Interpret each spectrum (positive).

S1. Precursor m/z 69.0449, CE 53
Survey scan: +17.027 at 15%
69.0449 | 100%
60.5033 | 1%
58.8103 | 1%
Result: Composition C3H5N2+; not identified further. Possibly formed in the source. Retention time: 601 s.

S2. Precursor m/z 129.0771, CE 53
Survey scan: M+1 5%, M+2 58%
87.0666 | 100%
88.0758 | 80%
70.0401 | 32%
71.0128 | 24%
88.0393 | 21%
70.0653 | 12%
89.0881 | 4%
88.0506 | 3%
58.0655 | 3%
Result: C4H9N4O+; most likely C4H8N4O as [M+H]+. No structure assigned. Retention time: 604 s.

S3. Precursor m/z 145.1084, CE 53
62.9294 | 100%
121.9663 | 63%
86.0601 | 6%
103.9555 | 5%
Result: Composition C5H13N4O+; not identified further. A better scan would help confirm this. Some main peaks are unassigned, so the spectrum may be mixed. The spectrum may be mixed. Retention time: 604 s.

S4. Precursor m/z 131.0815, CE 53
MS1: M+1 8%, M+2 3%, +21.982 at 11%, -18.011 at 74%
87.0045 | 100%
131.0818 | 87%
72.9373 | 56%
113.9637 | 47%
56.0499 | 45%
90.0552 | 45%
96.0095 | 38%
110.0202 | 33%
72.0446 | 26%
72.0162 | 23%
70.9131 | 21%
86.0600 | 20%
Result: Composition C5H11N2O2+; not identified further. A better scan would help confirm this. Some main peaks are unassigned, so the spectrum may be mixed. Retention time: 604 s.

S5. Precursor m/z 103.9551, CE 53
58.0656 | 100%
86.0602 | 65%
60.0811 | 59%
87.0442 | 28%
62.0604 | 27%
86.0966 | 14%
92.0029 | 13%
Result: Unknown. The spectrum may be mixed. Retention time: 604 s.

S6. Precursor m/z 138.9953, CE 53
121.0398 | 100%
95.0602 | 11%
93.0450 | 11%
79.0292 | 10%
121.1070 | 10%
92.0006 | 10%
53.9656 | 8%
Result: Not annotated. The spectrum may be mixed. Retention time: 604 s.

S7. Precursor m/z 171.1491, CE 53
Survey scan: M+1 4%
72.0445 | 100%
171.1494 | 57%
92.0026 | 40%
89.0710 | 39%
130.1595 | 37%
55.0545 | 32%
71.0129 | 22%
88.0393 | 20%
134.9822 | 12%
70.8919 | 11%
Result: Best ion formula, uncertain: C9H19N2O+. Retention time: 607 s.
Possible structures for C9H18N2O [M+H]+ (probability): 3-Cyclohexyl-1,1-dimethylurea, CN(C)C(=O)NC1CCCCC1: 0.16; not listed: 0.84
Annotated peaks: 55.0545: C4H7+; 72.0445: C3H6NO+; 89.0710: C3H9N2O+; 171.1494: precursor

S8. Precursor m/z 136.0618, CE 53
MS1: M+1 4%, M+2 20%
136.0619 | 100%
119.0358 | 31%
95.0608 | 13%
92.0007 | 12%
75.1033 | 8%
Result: Best ion formula, uncertain: C5H6N5+. Retention time: 608 s.

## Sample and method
Mass spectrometer: Thermo Q Exactive Orbitrap
Run type: blank
Data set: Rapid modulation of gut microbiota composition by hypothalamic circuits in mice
